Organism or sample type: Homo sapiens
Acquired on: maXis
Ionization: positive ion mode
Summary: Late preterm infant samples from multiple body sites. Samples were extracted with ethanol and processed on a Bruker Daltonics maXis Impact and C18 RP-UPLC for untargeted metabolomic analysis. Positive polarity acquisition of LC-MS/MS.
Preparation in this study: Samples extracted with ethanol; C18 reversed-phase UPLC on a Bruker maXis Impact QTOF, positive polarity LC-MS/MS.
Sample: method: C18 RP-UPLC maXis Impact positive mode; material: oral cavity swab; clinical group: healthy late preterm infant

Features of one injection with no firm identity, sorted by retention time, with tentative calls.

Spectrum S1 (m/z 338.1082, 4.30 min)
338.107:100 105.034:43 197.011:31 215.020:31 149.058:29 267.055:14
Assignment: Best ion formula, uncertain: C18H18NaO5+. The selected precursor is its M+1 isotope peak.

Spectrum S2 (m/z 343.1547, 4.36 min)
105.034:100[C7H5O+] 163.075:90[C10H11O2+] 164.078:11 106.037:8 149.058:4 215.022:3
Assignment: [M+H]+ of C20H22O5; best candidate, uncertain: Di(propylene glycol) dibenzoate, CC(COCC(C)OC(=O)c1ccccc1)OC(=O)c1ccccc1. Likely class: Benzene and substituted derivatives. (p = 0.60).
Chance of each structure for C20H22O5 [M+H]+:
- Di(propylene glycol) dibenzoate, CC(COCC(C)OC(=O)c1ccccc1)OC(=O)c1ccccc1: 0.60
- 2-(2-benzoyloxypropoxy)propyl benzoate, CC(COC(=O)c1ccccc1)OCC(C)OC(=O)c1ccccc1: 0.11
- 3-(3-benzoyloxypropoxy)propyl benzoate, O=C(OCCCOCCCOC(=O)c1ccccc1)c1ccccc1: 0.10
- 2-(1-benzoyloxypropan-2-yloxy)propyl benzoate, CC(COC(=O)c1ccccc1)OC(C)COC(=O)c1ccccc1: 0.09
- none of these: 0.10

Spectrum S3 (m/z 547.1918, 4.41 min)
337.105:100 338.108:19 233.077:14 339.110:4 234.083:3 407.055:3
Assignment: Tentative formulas, best first: C26H31N2O11+ 0.13. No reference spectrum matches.

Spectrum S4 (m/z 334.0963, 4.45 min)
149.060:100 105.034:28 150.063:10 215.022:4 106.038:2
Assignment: Formula: undetermined. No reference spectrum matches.

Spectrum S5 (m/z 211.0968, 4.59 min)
105.034:100[C7H5O+ benzoyl] 149.060:46[C9H9O2+ (loss of C2H6O2)] 95.049:12[C6H7O+] 106.039:6 150.065:5 84.961:4 197.014:4 149.941:3
Assignment: [M+H]+ of C11H14O4, probably 2-(2-Hydroxyethoxy)ethyl benzoate, O=C(OCCOCCO)c1ccccc1. Likely class: Benzene and substituted derivatives. (p = 0.75).
Chance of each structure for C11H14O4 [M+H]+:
- 2-(2-Hydroxyethoxy)ethyl benzoate, O=C(OCCOCCO)c1ccccc1: 0.75
- none of these: 0.25

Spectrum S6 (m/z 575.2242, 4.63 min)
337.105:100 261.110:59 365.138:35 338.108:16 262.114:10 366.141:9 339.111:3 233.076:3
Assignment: Best ion formula, uncertain: C31H36NaO9+. (p = 0.60)

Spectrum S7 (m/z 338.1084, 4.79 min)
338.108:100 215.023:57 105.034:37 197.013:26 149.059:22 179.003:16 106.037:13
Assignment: Best ion formula, uncertain: C18H18NaO5+. The selected precursor is its M+1 isotope peak.

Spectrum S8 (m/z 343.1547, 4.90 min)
105.034:100[C7H5O+] 163.076:98[C10H11O2+] 106.038:11 164.080:8 215.021:3 149.061:2
Assignment: [M+H]+ of C20H22O5; best candidate, uncertain: Di(propylene glycol) dibenzoate, CC(COCC(C)OC(=O)c1ccccc1)OC(=O)c1ccccc1. Likely class: Benzene and substituted derivatives. (p = 0.60).
Chance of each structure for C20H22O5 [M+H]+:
- Di(propylene glycol) dibenzoate, CC(COCC(C)OC(=O)c1ccccc1)OC(=O)c1ccccc1: 0.60
- 2-(2-benzoyloxypropoxy)propyl benzoate, CC(COC(=O)c1ccccc1)OCC(C)OC(=O)c1ccccc1: 0.11
- 3-(3-benzoyloxypropoxy)propyl benzoate, O=C(OCCCOCCCOC(=O)c1ccccc1)c1ccccc1: 0.10
- 2-(1-benzoyloxypropan-2-yloxy)propyl benzoate, CC(COC(=O)c1ccccc1)OC(C)COC(=O)c1ccccc1: 0.09
- none of these: 0.10

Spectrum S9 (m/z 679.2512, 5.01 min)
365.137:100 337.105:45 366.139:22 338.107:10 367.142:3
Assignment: Tentative formulas, best first: C40H39O10+ 0.17. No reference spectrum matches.

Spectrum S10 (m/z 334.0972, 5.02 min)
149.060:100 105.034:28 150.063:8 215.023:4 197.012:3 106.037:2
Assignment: Formula: undetermined. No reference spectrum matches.

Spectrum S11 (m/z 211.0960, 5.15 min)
105.034:100[C7H5O+ benzoyl] 149.061:55[C9H9O2+ (loss of C2H6O2)] 95.047:11[C6H7O+] 106.037:8 77.038:6[C6H5+ phenyl]
Assignment: [M+H]+ of C11H14O4, probably 2-(2-Hydroxyethoxy)ethyl benzoate, O=C(OCCOCCO)c1ccccc1. Likely class: Benzene and substituted derivatives. (p = 0.75).
Chance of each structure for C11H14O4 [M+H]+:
- 2-(2-Hydroxyethoxy)ethyl benzoate, O=C(OCCOCCO)c1ccccc1: 0.75
- none of these: 0.25

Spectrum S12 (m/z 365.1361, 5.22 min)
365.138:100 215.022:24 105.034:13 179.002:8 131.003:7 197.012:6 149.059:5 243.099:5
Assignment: Best ion formula, uncertain: C20H22NaO5+. A better scan would help confirm this.

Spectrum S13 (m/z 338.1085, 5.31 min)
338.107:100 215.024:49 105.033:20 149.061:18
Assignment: Best ion formula, uncertain: C18H18NaO5+. The selected precursor is its M+1 isotope peak.

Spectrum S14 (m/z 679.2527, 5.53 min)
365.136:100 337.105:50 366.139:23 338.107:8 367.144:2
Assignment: Tentative formulas, best first: C40H39O10+ 0.14. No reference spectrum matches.

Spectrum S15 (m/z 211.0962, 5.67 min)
105.033:100[C7H5O+ benzoyl] 149.059:37[C9H9O2+ (loss of C2H6O2)] 95.049:16[C6H7O+] 150.062:6 77.040:5[C6H5+ phenyl] 106.040:4
Assignment: [M+H]+ of C11H14O4, probably 2-(2-Hydroxyethoxy)ethyl benzoate, O=C(OCCOCCO)c1ccccc1. Likely class: Benzene and substituted derivatives. (p = 0.75).
Chance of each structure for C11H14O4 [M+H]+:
- 2-(2-Hydroxyethoxy)ethyl benzoate, O=C(OCCOCCO)c1ccccc1: 0.75
- none of these: 0.25

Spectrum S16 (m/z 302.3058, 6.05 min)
302.306:100[C18H40NO2+ (precursor)] 105.034:13 284.295:13[C18H38NO+ (loss of H2O)] 106.087:10[C4H12NO2+] 88.076:8[C4H10NO+] 197.015:6 102.094:6 150.985:5 258.281:5[C16H36NO+ (loss of C2H4O)] 149.057:4
Assignment: Likely formula C18H39NO2 ([M+H]+, ion C18H40NO2+). (p = 0.95).
Chance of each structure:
- 2,2'-(Tetradecylimino)diethanol, CCCCCCCCCCCCCCN(CCO)CCO as [M+H]+: 0.49
- stearic acid, CCCCCCCCCCCCCCCCCC(=O)O as [M+NH4]+: 0.21
- none of these: 0.30

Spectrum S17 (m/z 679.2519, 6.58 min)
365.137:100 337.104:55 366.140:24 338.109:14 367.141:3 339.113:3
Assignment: Likely formula C19H20O5 ([2M+Na]+, ion C38H40NaO10+). Another ion of the same compound would help confirm this. (p = 0.79)

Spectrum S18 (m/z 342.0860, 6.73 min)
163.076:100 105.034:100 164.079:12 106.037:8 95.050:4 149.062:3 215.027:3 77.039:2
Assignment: Tentative formulas, best first: C14H17ClN3O5+ 0.25; C13H17N3O6P+ 0.21. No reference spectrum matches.

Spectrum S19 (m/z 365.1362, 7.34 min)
365.137:100[C20H22NaO5+ (precursor)] 105.034:11[C7H5O+] 215.025:7 149.058:6[C7H10NaO2+] 243.102:4 285.063:4 197.007:4
Assignment: Tentatively Di(propylene glycol) dibenzoate, CC(COCC(C)OC(=O)c1ccccc1)OC(=O)c1ccccc1 or a related isomer (C20H22O5, [M+Na]+). Another ion of the same compound would help confirm this. (p = 0.67)

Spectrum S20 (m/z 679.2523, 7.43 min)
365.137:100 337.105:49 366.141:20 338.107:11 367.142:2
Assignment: Tentative formulas, best first: C40H39O10+ 0.18. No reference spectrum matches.

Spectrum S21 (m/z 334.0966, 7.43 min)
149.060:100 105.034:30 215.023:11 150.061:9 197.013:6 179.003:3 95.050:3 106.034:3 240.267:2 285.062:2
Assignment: Formula: undetermined. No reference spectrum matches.

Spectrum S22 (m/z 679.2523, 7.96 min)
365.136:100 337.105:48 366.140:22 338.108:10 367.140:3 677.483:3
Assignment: Tentative formulas, best first: C40H39O10+ 0.15. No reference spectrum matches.

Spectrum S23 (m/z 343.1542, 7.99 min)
105.034:100[C7H5O+] 163.075:79[C10H11O2+] 164.080:11 106.038:4 149.062:3 77.041:2 215.021:2
Assignment: [M+H]+ of C20H22O5; best candidate, uncertain: Di(propylene glycol) dibenzoate, CC(COCC(C)OC(=O)c1ccccc1)OC(=O)c1ccccc1. Likely class: Benzene and substituted derivatives. (p = 0.61).
Chance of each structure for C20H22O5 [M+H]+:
- Di(propylene glycol) dibenzoate, CC(COCC(C)OC(=O)c1ccccc1)OC(=O)c1ccccc1: 0.61
- 2-(2-benzoyloxypropoxy)propyl benzoate, CC(COC(=O)c1ccccc1)OCC(C)OC(=O)c1ccccc1: 0.11
- 3-(3-benzoyloxypropoxy)propyl benzoate, O=C(OCCCOCCCOC(=O)c1ccccc1)c1ccccc1: 0.10
- 2-(1-benzoyloxypropan-2-yloxy)propyl benzoate, CC(COC(=O)c1ccccc1)OC(C)COC(=O)c1ccccc1: 0.09
- none of these: 0.09

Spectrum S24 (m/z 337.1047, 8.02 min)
337.104:100[C18H18NaO5+ (precursor)] 105.034:10[C7H5O+ benzoyl] 215.021:8 335.184:5 272.880:2 95.050:2[C6H7O+] 149.058:2[C7H10NaO2+] 178.996:2
Assignment: [M+Na]+ of C18H18O5, probably Diethylene glycol dibenzoate, O=C(OCCOCCOC(=O)c1ccccc1)c1ccccc1. Likely class: Benzene and substituted derivatives. Another ion of the same compound would help confirm this. (p = 0.85)

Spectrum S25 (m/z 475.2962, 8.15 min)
307.110:100[C16H20O4P+] 251.047:90 363.172:89[C20H28O4P+] 364.175:25 252.050:14 308.111:13 419.233:7[C24H36O4P+ (loss of C4H8)] 337.107:7 269.054:5 149.060:3 105.034:3 252.011:3 175.016:3 420.234:3
Assignment: [M+H]+ of C28H43O4P; best candidate, uncertain: bis(2,4-ditert-butylphenyl) hydrogen phosphate, CC(C)(C)c1ccc(OP(=O)(O)Oc2ccc(C(C)(C)C)cc2C(C)(C)C)c(C(C)(C)C)c1. Likely class: Organic phosphoric acids and derivatives. (p = 0.57).
Chance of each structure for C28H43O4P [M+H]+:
- bis(2,4-ditert-butylphenyl) hydrogen phosphate, CC(C)(C)c1ccc(OP(=O)(O)Oc2ccc(C(C)(C)C)cc2C(C)(C)C)c(C(C)(C)C)c1: 0.57
- none of these: 0.43

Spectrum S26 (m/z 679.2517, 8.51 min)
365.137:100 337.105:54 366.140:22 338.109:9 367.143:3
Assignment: Tentative formulas, best first: C40H39O10+ 0.14. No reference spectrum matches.

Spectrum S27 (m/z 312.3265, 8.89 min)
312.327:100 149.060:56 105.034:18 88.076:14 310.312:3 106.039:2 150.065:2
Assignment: The ion is C20H42NO+. A better scan would help confirm this.

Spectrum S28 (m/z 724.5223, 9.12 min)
363.290:100[C23H39O3+] 361.274:75[C23H37O3+] 389.254:69 438.291:66 337.106:63 409.264:61 563.372:61 186.123:60 585.523:45 496.318:44[C27H47NO5P+] 117.089:42 505.349:41 679.458:39 338.109:38
Assignment: Likely formula C41H74NO7P ([M+H]+, ion C41H75NO7P+). A better scan would help confirm this. (p = 0.78)

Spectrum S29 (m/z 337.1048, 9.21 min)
337.105:100[C18H18NaO5+ (precursor)] 83.086:54[C6H11+] 135.117:43[C10H15+] 97.101:41[C7H13+] 95.086:38[C7H11+] 114.091:34 121.101:30 100.076:30 149.133:29 107.086:27[C8H11+] 128.108:26 111.080:26[C7H11O+] 97.065:22[C6H9O+] 109.101:20[C8H13+]
Assignment: Best ion formula, uncertain: C18H18NaO5+. A better scan would help confirm this. (p = 0.77)
